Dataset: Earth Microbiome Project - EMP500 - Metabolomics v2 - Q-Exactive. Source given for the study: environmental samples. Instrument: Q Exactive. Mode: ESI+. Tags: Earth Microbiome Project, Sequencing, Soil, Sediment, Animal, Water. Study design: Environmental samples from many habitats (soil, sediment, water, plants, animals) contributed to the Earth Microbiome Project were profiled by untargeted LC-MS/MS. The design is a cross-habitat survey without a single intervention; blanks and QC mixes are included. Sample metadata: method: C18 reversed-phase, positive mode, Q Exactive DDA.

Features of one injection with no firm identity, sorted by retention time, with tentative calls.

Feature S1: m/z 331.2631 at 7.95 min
331.2629	100	precursor
95.0855	31	C7H11+
81.0700	30	C6H9+
121.1011	24	C9H13+
133.1011	24	C10H13+ (loss of C12H22O2)
119.0855	22	C9H11+
161.1324	22	C12H17+ (loss of C10H18O2)
109.1012	21	C8H13+
147.1167	18	C11H15+ (loss of C11H20O2)
135.1167	18	C10H15+ (loss of C12H20O2)
67.0546	18	C5H7+
107.0855	17	C8H11+
175.1481	16	C13H19+ (loss of C9H16O2)
93.0699	15	C7H9+
105.0698	15	C8H9+
91.0542	13	C7H7+
189.1635	11	C14H21+ (loss of C8H14O2)
149.1324	11	C11H17+ (loss of C11H18O2)
123.1167	10	C9H15+
203.1794	10	C15H23+ (loss of C7H12O2)
131.0853	9	C10H11+
79.0544	8	C6H7+
145.1011	8	C11H13+ (loss of C11H22O2)
249.1850	7	C16H25O2+ (loss of C6H10)
235.1691	7	C15H23O2+ (loss of C7H12)
159.1168	7	C12H15+ (loss of C10H20O2)
69.0702	7	C5H9+
187.1480	7	C14H19+ (loss of C8H16O2)
173.1323	6	C13H17+ (loss of C9H18O2)
163.1481	6	C12H19+ (loss of C10H16O2)
83.0857	5	C6H11+
261.1847	5	C17H25O2+ (loss of C5H10)
221.1534	5	C14H21O2+ (loss of C8H14)
247.1688	5	C16H23O2+ (loss of C6H12)
55.0547	5	C4H7+
289.2163	4	C19H29O2+ (loss of C3H6)
ID: Tentatively the lipid FA 22:4;O (C22H36O3, [M+H-H2O]+).

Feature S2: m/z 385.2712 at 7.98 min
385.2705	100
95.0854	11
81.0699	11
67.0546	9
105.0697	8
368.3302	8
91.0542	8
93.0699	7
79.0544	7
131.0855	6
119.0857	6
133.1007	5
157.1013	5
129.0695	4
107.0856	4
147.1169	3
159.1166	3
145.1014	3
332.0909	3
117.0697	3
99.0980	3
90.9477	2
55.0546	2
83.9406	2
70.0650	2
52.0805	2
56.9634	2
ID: By mass alone: 159.1166 C12H15+, 157.1013 C12H13+, 147.1169 C11H15+, 145.1014 C11H13+, 133.1007 C10H13+, 131.0855 C10H11+, 129.0695 C10H9+, 119.0857 C9H11+, 117.0697 C9H9+, 107.0856 C8H11+, 105.0697 C8H9+, 95.0854 C7H11+, 93.0699 C7H9+, 91.0542 C7H7+, 81.0699 C6H9+, 79.0544 C6H7+, 70.0650 C4H8N+, 67.0546 C5H7+, 55.0546 C4H7+. Often a marker: 91.0542 (benzyl or tropylium), 70.0650 (proline immonium); isomers are possible.

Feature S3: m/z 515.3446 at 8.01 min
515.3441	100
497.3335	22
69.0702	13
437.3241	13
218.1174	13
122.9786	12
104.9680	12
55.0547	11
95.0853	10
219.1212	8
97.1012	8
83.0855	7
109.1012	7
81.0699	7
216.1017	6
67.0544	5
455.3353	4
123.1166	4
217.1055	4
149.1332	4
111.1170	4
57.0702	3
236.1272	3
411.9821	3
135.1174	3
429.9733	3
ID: Mass differences fit H2O to 497.3335. By mass alone: 123.1166 C9H15+, 111.1170 C8H15+, 109.1012 C8H13+, 97.1012 C7H13+, 95.0853 C7H11+, 83.0855 C6H11+, 81.0699 C6H9+, 69.0702 C5H9+, 67.0544 C5H7+, 57.0702 C4H9+, 55.0547 C4H7+.

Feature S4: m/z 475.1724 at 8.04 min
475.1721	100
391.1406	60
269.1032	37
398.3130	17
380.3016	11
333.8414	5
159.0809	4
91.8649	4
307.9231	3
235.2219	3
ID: No confident match or formula.

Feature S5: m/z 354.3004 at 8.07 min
95.0855	100	C7H11+
109.1012	81	C8H13+
67.0546	76	C5H7+
81.0700	67	C6H9+
273.2579	52	C20H33+ (loss of CH7NO3)
257.1025	43
341.1362	42
93.0700	36	C7H9+
91.0542	30	C7H7+
79.0544	27	C6H7+
83.0857	25	C6H11+
111.0804	25	C7H11O+
135.0664	24
105.0699	23	C8H9+
191.1792	22	C14H23+ (loss of C7H17NO3)
139.0751	20	C8H11O2+
107.0855	20	C8H11+
69.0702	20	C5H9+
123.1168	17	C9H15+
121.1011	17	C9H13+
301.2527	16	C21H33O+ (loss of 2 H2O + NH3)
312.1308	16
55.0547	16	C4H7+
133.1012	16	C10H13+
161.1321	13	C12H17+ (loss of C9H23NO3)
119.0854	12	C9H11+
149.1322	12	C11H17+
165.1636	11	C12H21+ (loss of C9H19NO3)
97.1012	11	C7H13+
147.1164	11	C11H15+
131.0867	10
117.0703	9	C9H9+
319.2631	9	C21H35O2+ (loss of H2O + NH3)
135.1171	9	C10H15+
177.1631	9	C13H21+ (loss of C8H19NO3)
283.2411	8	C21H31+ (loss of H9NO3)
ID: Likely formula C21H36O3 ([M+NH4]+, ion C21H40NO3+).

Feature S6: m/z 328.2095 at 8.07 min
269.2263	100	C20H29+ (loss of CHNS)
328.2091	85	precursor
213.1633	19	C16H21+ (loss of C5H9NS)
199.1476	19	C15H19+ (loss of C6H11NS)
112.0214	11	C5H6NS+
62.0604	10
258.1063	8
227.1794	6	C17H23+ (loss of C4H7NS)
157.1009	4	C12H13+ (loss of C9H17NS)
133.1012	4
143.0858	4
161.1324	3
187.1469	3
121.1004	3
201.1623	3
114.0361	3
185.1333	3
126.8867	3
115.0603	3
95.0853	2
123.1256	2
ID: Likely formula C21H29NS ([M+H]+, ion C21H30NS+).
Candidates for C21H29NS [M+H]+, with the chance of each: CC(C)c1ccc2c(c1)CCC1C(C)(CN=C=S)CCCC21C 44%; not listed 56%

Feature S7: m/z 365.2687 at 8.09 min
95.0855	100	C7H11+
81.0700	97	C6H9+
67.0546	57	C5H7+
109.1012	51	C8H13+
123.1168	35	C9H15+
365.2641	28
135.1172	26	C10H15+
137.1324	19	C10H17+
69.0702	19	C5H9+
149.1325	19	C11H17+
121.1008	18	C9H13+
93.0699	17	C7H9+
83.0856	12	C6H11+
79.0543	12	C6H7+
151.1474	12	C11H19+
97.1011	10	C7H13+
55.0547	10	C4H7+
107.0852	9	C8H11+
111.1169	8	C8H15+
163.1484	7	C12H19+
165.1632	7	C12H21+
119.0339	6	C4H7O4+
131.9102	5
84.0137	5
275.7601	5
71.0856	5	C5H11+
239.1341	5
165.2070	5
75.0247	4
ID: The ion is C22H37O4+. A better scan would help confirm this.

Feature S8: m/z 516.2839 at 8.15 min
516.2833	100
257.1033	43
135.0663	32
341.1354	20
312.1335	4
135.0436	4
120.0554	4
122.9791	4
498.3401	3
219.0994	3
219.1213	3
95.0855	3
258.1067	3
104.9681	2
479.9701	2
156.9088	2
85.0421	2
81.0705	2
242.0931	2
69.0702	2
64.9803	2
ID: By mass alone: 135.0663 C6H7N4+, 120.0554 C6H6N3+, 95.0855 C7H11+.

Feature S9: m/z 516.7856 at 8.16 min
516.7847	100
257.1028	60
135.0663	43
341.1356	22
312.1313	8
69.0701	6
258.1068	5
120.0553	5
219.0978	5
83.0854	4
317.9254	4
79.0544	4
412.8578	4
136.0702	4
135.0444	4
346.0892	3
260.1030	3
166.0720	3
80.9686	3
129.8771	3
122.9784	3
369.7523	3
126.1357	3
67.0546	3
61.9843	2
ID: By mass alone: 166.0720 C6H8N5O+, 135.0663 C6H7N4+, 120.0553 C6H6N3+, 83.0854 C6H11+, 79.0544 C6H7+, 69.0701 C5H9+.

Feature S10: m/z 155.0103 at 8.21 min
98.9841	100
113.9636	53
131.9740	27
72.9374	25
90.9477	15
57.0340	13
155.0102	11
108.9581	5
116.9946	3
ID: The ion is C3H8O5P+.

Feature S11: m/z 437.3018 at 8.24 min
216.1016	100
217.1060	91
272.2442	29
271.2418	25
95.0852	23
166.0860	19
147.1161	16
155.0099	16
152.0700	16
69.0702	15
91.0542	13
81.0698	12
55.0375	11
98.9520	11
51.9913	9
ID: By mass alone: 95.0852 C7H11+, 91.0542 C7H7+, 81.0698 C6H9+, 69.0702 C5H9+.

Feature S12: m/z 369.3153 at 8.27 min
369.3152	100	precursor
301.2109	91
95.0854	63	C7H11+
173.1326	41	C13H17+ (loss of C13H24O)
81.0700	40	C6H9+
109.1012	39	C8H13+
177.1634	38	C13H21+ (loss of C13H20O)
351.3041	30	C26H39+ (loss of H2O)
125.0959	29	C8H13O+
105.0698	27	C8H9+
121.1012	24	C9H13+
187.1482	22	C14H19+ (loss of C12H22O)
147.1167	20	C11H15+
217.1584	20	C15H21O+ (loss of C11H20)
107.0853	19	C8H11+
83.0857	18	C6H11+
203.1796	17	C15H23+ (loss of C11H18O)
189.1636	16	C14H21+ (loss of C12H20O)
119.0854	16	C9H11+
123.1168	15	C9H15+
161.1324	15	C12H17+
90.9765	14
93.0699	14	C7H9+
325.2892	14	C24H37+ (loss of C2H4O)
151.1481	14	C11H19+
145.1012	14	C11H13+
135.1166	14	C10H15+
69.0701	14	C5H9+
159.1166	14	C12H15+
133.1009	13	C10H13+
175.1480	12	C13H19+ (loss of C13H22O)
191.1433	11	C13H19O+ (loss of C13H22)
231.1743	11	C16H23O+ (loss of C10H18)
199.1477	11	C15H19+ (loss of C11H22O)
185.1327	11	C14H17+ (loss of C12H24O)
163.1475	11	C12H19+
ID: The ion is C26H41O+.

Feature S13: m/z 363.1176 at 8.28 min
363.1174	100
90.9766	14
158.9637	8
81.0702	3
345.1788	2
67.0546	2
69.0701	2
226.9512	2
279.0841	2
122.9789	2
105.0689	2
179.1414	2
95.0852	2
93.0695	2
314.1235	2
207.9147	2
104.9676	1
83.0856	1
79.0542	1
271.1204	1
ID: Tentative composition C16H16N6NaO3+. This ion alone may not settle the call.

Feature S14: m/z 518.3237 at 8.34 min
518.3248	100	precursor
474.3344	82	C30H45NNaO2+ (loss of CO2)
492.3447	67
458.3029	52	C29H41NNaO2+ (loss of C2H4O2)
392.3320	46	C28H42N+ (loss of C3H3NaO4)
216.1021	17	C13H14NO2+
436.3194	13	C27H43NNaO2+ (loss of C4H2O2)
238.0831	9	C13H13NNaO2+
173.1195	7
414.3132	7	C28H41NNa+ (loss of C3H4O4)
172.1116	7	C12H14N+
174.1277	5	C12H16N+
95.0856	5	C7H11+
490.2084	4
81.0699	4	C6H9+
53.8949	3
ID: Tentative composition C31H45NNaO4+.

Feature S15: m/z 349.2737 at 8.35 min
349.2737	100	precursor
179.1430	59	C12H19O+ (loss of C10H18O2)
123.0803	17	C8H11O+
293.2114	8	C18H29O3+ (loss of C4H8)
81.0700	8	C6H9+
331.2633	8	C22H35O2+ (loss of H2O)
193.1586	7	C13H21O+ (loss of C9H16O2)
95.0856	7	C7H11+
69.0702	6	C5H9+
121.1010	6	C9H13+
71.0857	5	C5H11+
107.0857	5	C8H11+
109.1012	5	C8H13+
67.0545	4	C5H7+
93.0696	4	C7H9+
133.1013	4	C10H13+
99.0804	4	C6H11O+
83.0856	3	C6H11+
105.0698	3	C8H9+
109.0646	3	C7H9O+
119.0855	3	C9H11+
123.1167	3	C9H15+
57.0703	3	C4H9+
97.1014	2	C7H13+
167.1429	2
79.0544	2
331.1610	2
149.1322	2
55.0547	2
135.1164	2
159.1171	2
145.1015	2
91.0542	2
289.2518	2
131.0852	2
137.1324	2
ID: Tentatively 12,15-Epoxy-13,14-dimethyleicosa-10,12,14-trienoic acid, CCCCCc1oc(C=CCCCCCCCCC(=O)O)c(C)c1C or a related isomer (C22H36O3, [M+H]+).
Candidates for C22H36O3 [M+H]+, with the chance of each: 12,15-Epoxy-13,14-dimethyleicosa-10,12,14-trienoic acid, CCCCCc1oc(C=CCCCCCCCCC(=O)O)c(C)c1C 53%; not listed 47%

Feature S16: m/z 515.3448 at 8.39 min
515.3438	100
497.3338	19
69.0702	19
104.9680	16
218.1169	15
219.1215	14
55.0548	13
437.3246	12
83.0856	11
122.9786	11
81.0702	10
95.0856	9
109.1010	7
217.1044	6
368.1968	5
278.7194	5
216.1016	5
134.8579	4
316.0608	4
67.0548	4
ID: Mass differences fit H2O to 497.3338. By mass alone: 109.1010 C8H13+, 95.0856 C7H11+, 83.0856 C6H11+, 81.0702 C6H9+, 69.0702 C5H9+.
